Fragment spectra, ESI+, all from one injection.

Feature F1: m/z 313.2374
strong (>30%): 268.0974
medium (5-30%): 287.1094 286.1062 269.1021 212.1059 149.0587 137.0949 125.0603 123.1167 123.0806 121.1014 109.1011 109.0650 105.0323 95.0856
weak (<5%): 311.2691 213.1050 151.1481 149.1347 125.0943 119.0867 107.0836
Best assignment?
Ion C18H33O4+, likely [M+H]+ of C18H32O4; structure open. Some main peaks are unassigned, so the spectrum may be mixed. Observed at 4.6 min.

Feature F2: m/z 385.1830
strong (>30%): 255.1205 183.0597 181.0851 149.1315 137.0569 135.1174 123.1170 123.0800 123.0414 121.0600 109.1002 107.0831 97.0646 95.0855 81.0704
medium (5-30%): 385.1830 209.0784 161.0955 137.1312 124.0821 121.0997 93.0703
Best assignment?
Ion C19H29O8+, likely [M+H]+ of C19H28O8; structure open. This scan alone may not settle the call. Confidence 0.72. Observed at 5.5 min.
Chance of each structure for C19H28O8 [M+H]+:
Artesunate, CC1CCC2C(C)C(OC(=O)CCC(=O)O)OC3OC4(C)CCC1C32OO4 19%
CC1C(OC(=O)CCC(=O)O)OC2OC3(C)CCC4(OO3)C(C)CCC1C24 14%
CC1CCC2C(C)C(C(=O)OCCC(=O)O)OC3OC4(C)CCC1C32OO4 13%
not listed 54%
Assigned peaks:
81.0704 C6H9+
93.0703 C7H9+
95.0855 C7H11+
97.0646 C6H9O+
109.1002 C8H13+
121.0997 C9H13+
123.1170 C9H15+
135.1174 C10H15+
137.1312 C10H17+
149.1315 C11H17+
161.0955 C11H13O+
385.1830 precursor

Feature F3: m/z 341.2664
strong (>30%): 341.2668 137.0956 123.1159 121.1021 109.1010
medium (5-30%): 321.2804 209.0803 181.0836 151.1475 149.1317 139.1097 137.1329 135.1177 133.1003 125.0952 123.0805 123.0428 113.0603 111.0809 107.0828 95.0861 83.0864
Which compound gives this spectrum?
Tentative composition C20H37O4+. This scan alone may not settle the call. Confidence 0.72. Observed at 5.6 min.
Assigned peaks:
83.0864 C6H11+
95.0861 C7H11+
109.1010 C8H13+
111.0809 C7H11O+
113.0603 C6H9O2+
121.1021 C9H13+
123.1159 C9H15+
125.0952 C8H13O+
133.1003 C10H13+
135.1177 C10H15+
137.0956 C9H13O+
137.1329 C10H17+
149.1317 C11H17+
151.1475 C11H19+
341.2668 precursor

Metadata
Instrument: impact HD
Preparation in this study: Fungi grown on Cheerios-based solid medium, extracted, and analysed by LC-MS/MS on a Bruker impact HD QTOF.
Run type: pooled QC
Title: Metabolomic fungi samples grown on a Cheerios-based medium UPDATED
Keywords: Metabolomic, fungi, Microbes, Cheerios
Accession: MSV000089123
